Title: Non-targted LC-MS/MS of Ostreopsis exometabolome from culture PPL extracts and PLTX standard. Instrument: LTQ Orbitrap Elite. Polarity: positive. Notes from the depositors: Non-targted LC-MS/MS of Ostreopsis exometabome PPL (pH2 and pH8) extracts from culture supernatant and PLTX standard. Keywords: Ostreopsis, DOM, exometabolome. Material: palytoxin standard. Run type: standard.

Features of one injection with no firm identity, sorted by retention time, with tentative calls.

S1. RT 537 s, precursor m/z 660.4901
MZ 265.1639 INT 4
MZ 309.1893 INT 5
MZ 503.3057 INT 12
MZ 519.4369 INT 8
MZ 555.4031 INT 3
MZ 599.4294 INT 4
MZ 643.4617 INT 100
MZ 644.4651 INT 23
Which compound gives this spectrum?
Tentatively CCCCCCCCCCOCCOCCOCCOCCOCCOCCOCCOCCOCCOCCOCCO or a related isomer (C32H66O12, [M+NH4]+). Likely class: Organooxygen compounds. Confidence 0.57.
Candidates for C32H66O12 [M+NH4]+, with the chance of each: CCCCCCCCCCOCCOCCOCCOCCOCCOCCOCCOCCOCCOCCOCCO 0.57; other 0.43
Peak assignments: 643.4617: C32H67O12+ loss of NH3; 503.3057: C22H47O12+; 309.1893: C14H29O7+

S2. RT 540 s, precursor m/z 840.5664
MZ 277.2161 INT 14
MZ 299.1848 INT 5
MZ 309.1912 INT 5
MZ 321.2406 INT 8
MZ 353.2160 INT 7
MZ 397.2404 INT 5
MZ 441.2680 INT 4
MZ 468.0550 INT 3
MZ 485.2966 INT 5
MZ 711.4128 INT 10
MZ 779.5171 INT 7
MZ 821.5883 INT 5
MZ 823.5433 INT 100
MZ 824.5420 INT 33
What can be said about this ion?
[M+NH4]+ of C42H78O15; best candidate, uncertain: Triton X-100.14, CC(C)(C)CC(C)(C)c1ccc(OCCOCCOCCOCCOCCOCCOCCOCCOCCOCCOCCOCCOCCOCCO)cc1. Confidence 0.55.
Candidates for C42H78O15 [M+NH4]+, with the chance of each: Triton X-100.14, CC(C)(C)CC(C)(C)c1ccc(OCCOCCOCCOCCOCCOCCOCCOCCOCCOCCOCCOCCOCCOCCO)cc1 0.55; CCCCCCCCc1ccc(OCCOCCOCCOCCOCCOCCOCCOCCOCCOCCOCCOCCOCCOCCO)cc1 0.06; other 0.39
Peak assignments: 823.5433: C42H79O15+ loss of NH3; 779.5171: C40H75O14+ loss of C2H7NO; 711.4128: C34H63O15+; 485.2966: C22H45O11+; 441.2680: C20H41O10+; 353.2160: C16H33O8+; 321.2406: C20H33O3+; 309.1912: C14H29O7+; 299.1848: C16H27O5+; 277.2161: C18H29O2+

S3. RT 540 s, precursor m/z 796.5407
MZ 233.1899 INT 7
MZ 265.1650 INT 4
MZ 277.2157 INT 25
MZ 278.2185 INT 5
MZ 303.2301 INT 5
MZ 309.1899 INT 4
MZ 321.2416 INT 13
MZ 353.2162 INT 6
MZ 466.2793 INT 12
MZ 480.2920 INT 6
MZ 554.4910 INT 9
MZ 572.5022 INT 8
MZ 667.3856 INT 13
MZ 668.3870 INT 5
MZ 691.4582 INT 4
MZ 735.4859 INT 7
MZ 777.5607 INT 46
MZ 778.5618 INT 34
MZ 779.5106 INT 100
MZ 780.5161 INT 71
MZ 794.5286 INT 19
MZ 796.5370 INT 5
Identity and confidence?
Composition C40H78NO14+; not identified further. A better scan would help confirm this.

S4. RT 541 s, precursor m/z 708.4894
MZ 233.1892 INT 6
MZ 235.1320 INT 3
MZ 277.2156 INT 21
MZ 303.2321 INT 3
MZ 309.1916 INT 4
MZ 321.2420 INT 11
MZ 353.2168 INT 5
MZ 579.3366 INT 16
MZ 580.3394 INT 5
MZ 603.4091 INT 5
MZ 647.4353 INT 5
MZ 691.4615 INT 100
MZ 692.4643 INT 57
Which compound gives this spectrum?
Tentative composition C36H70NO12+. Confidence 0.67.
Candidates for C36H66O12 [M+NH4]+, with the chance of each: Octoxynol-11, CC(C)(C)CC(C)(C)c1ccc(OCCOCCOCCOCCOCCOCCOCCOCCOCCOCCOCCO)cc1 0.31; CCCCCCCCc1ccc(OCCOCCOCCOCCOCCOCCOCCOCCOCCOCCOCCO)cc1 0.25; other 0.44
Peak assignments: 691.4615: C36H67O12+ loss of NH3; 647.4353: C34H63O11+ loss of C2H7NO; 603.4091: C32H59O10+; 579.3366: C28H51O12+; 353.2168: C16H33O8+; 321.2420: C20H33O3+; 309.1916: C14H29O7+; 277.2156: C18H29O2+; 233.1892: C16H25O+

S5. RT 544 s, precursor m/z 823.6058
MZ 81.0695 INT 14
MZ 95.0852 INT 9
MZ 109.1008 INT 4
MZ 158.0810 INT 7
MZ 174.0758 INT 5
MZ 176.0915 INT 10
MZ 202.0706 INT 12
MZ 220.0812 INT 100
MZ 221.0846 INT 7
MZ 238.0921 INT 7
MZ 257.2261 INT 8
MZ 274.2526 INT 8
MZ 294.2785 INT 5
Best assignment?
By mass alone: 158.0810 C7H12NO3+, 95.0852 C7H11+, 81.0695 C6H9+.

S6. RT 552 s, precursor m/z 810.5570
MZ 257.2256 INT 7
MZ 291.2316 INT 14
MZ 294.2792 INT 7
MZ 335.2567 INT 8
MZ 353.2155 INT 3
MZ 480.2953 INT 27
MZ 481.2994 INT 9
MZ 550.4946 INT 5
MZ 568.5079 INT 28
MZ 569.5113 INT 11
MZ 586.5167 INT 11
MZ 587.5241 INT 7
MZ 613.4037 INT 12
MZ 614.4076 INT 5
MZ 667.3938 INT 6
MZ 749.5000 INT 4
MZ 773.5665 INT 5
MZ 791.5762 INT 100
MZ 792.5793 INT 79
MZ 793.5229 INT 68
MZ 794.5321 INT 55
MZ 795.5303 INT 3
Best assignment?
Composition C41H80NO14+; not identified further. A better scan would help confirm this.

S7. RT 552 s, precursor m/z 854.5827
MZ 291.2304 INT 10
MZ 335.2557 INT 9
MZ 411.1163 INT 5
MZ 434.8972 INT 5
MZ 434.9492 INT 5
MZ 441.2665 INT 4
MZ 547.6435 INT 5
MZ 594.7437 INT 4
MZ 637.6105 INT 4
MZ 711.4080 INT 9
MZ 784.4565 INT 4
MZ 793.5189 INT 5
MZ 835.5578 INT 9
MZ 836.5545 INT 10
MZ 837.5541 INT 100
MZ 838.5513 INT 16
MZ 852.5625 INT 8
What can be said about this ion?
Ion C43H84NO15+, likely [M+NH4]+ of C43H80O15; structure open. A better scan would help confirm this. Confidence 0.74.
Candidates for C43H80O15 [M+NH4]+, with the chance of each: CCCCCCCCCc1ccc(OCCOCCOCCOCCOCCOCCOCCOCCOCCOCCOCCOCCOCCOCCO)cc1 0.29; CCCCCCC(C)(C)c1ccc(OCCOCCOCCOCCOCCOCCOCCOCCOCCOCCOCCOCCOCCOCCO)cc1 0.14; other 0.57
Peak assignments: 838.5513: C42H80NO15+ loss of CH4; 837.5541: C43H81O15+ loss of NH3; 291.2304: C19H31O2+

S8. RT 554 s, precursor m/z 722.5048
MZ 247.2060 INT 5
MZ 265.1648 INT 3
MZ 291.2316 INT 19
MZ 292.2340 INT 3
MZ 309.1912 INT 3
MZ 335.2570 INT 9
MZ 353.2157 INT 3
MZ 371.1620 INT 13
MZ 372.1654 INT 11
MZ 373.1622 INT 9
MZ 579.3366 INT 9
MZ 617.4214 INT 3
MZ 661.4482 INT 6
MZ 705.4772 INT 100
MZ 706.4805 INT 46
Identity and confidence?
Tentative composition C37H72NO12+. Confidence 0.51.
Peak assignments: 705.4772: C37H69O12+ loss of NH3; 661.4482: C35H65O11+ loss of C2H7NO; 579.3366: C28H51O12+; 373.1622: C21H25O6+; 372.1654: C17H26NO8+; 335.2570: C21H35O3+; 291.2316: C19H31O2+; 247.2060: C17H27O+

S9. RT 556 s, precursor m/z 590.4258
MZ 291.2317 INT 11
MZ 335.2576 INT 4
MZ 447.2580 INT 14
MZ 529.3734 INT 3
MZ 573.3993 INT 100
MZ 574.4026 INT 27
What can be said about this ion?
Tentative composition C31H60NO9+. Confidence 0.57.
Candidates for C31H56O9 [M+NH4]+, with the chance of each: CCCCCCCCCc1ccc(OCCOCCOCCOCCOCCOCCOCCOCCO)cc1 0.13; CCCCCCC(C)(C)c1ccc(OCCOCCOCCOCCOCCOCCOCCOCCO)cc1 0.07; other 0.80
Peak assignments: 573.3993: C31H57O9+ loss of NH3; 447.2580: C22H39O9+; 291.2317: C19H31O2+

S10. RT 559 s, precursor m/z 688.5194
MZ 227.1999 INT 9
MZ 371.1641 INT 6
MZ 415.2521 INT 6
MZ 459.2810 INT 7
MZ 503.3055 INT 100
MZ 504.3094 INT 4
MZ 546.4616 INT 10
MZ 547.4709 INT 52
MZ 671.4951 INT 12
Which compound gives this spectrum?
Ion C34H74NO12+, likely [M+NH4]+ of C34H70O12; structure open. Likely class: Organooxygen compounds. A better scan would help confirm this. Confidence 0.83.
Candidates for C34H70O12 [M+NH4]+, with the chance of each: CCCCCCCCCCCCOCCOCCOCCOCCOCCOCCOCCOCCOCCOCCOCCO 0.29; CCCCCCCCCCC(C)OCCOCCOCCOCCOCCOCCOCCOCCOCCOCCOCCO (in silico) 0.03; other 0.68
Peak assignments: 671.4951: C34H71O12+ loss of NH3; 503.3055: C22H47O12+; 459.2810: C20H43O11+; 415.2521: C18H39O10+; 227.1999: C14H27O2+

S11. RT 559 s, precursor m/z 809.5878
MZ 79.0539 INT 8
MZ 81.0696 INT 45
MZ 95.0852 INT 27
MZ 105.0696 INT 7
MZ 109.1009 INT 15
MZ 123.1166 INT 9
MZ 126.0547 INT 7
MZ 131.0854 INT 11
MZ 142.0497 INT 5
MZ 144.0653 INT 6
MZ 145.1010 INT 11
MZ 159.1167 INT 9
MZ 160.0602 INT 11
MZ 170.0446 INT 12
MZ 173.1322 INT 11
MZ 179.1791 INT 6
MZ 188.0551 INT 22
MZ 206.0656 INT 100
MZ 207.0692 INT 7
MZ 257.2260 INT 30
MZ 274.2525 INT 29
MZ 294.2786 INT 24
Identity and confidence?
By mass alone: 173.1322 C13H17+, 159.1167 C12H15+, 145.1010 C11H13+, 144.0653 C6H10NO3+, 142.0497 C6H8NO3+, 131.0854 C10H11+, 126.0547 C6H8NO2+, 123.1166 C9H15+, 109.1009 C8H13+, 105.0696 C8H9+, 95.0852 C7H11+, 81.0696 C6H9+, 79.0539 C6H7+.

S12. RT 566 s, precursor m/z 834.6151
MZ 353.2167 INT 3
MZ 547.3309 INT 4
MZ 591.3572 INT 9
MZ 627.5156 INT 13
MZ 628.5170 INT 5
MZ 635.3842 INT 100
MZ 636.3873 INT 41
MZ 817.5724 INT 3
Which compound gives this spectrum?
Ion C41H88NO15+, likely [M+NH4]+ of C41H84O15; structure open. Likely class: Organooxygen compounds. A better scan would help confirm this. Confidence 0.79.
Candidates for C41H84O15 [M+NH4]+, with the chance of each: CCCCCCCCCCCCCOCCOCCOCCOCCOCCOCCOCCOCCOCCOCCOCCOCCOCCOCCO 0.27; CC(C)CCCCCCCCCCOCCOCCOCCOCCOCCOCCOCCOCCOCCOCCOCCOCCOCCOCCO 0.04; other 0.69
Peak assignments: 635.3842: C28H59O15+; 591.3572: C26H55O14+; 547.3309: C24H51O13+

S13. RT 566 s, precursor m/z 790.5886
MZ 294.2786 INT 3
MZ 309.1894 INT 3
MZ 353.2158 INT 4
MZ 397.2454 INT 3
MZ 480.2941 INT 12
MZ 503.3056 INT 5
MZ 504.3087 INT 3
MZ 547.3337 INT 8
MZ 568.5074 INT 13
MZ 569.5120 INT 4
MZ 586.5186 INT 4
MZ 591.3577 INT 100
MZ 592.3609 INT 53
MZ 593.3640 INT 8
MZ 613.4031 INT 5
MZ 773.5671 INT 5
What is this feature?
Ion C39H84NO14+, likely [M+NH4]+ of C39H80O14; structure open. Likely class: Organooxygen compounds. A better scan would help confirm this. Confidence 0.72.
Candidates for C39H80O14 [M+NH4]+, with the chance of each: CCCCCCCCCCCCCOCCOCCOCCOCCOCCOCCOCCOCCOCCOCCOCCOCCOCCO 0.22; CCCCCCCCCCCC(C)OCCOCCOCCOCCOCCOCCOCCOCCOCCOCCOCCOCCOCCO (in silico) 0.03; CC(C)CCCCCCCCCCOCCOCCOCCOCCOCCOCCOCCOCCOCCOCCOCCOCCOCCO 0.03; other 0.72
Peak assignments: 591.3577: C26H55O14+; 547.3337: C24H51O13+; 503.3056: C22H47O12+

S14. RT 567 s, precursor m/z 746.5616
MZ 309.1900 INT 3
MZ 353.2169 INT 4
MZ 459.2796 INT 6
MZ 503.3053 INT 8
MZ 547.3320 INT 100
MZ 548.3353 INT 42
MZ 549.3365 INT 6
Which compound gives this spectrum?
Ion C37H80NO13+, likely [M+NH4]+ of C37H76O13; structure open. Likely class: Organooxygen compounds. A better scan would help confirm this. Confidence 0.83.
Candidates for C37H76O13 [M+NH4]+, with the chance of each: CCCCCCCCCCCCCOCCOCCOCCOCCOCCOCCOCCOCCOCCOCCOCCOCCO 0.38; CC(C)CCCCCCCCCCOCCOCCOCCOCCOCCOCCOCCOCCOCCOCCOCCOCCO 0.04; other 0.58
Peak assignments: 547.3320: C24H51O13+; 503.3053: C22H47O12+; 459.2796: C20H43O11+

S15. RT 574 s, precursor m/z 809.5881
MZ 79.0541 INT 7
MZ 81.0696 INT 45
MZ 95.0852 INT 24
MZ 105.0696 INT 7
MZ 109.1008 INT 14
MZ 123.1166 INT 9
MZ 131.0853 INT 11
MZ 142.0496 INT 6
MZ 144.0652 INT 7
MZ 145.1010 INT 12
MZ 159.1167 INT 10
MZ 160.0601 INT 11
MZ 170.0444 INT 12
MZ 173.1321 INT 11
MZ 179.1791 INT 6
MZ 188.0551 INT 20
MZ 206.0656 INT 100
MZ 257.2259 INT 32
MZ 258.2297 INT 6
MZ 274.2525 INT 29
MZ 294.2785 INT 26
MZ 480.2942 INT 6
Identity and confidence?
By mass alone: 173.1321 C13H17+, 159.1167 C12H15+, 145.1010 C11H13+, 144.0652 C6H10NO3+, 142.0496 C6H8NO3+, 131.0853 C10H11+, 123.1166 C9H15+, 109.1008 C8H13+, 105.0696 C8H9+, 95.0852 C7H11+, 81.0696 C6H9+, 79.0541 C6H7+.
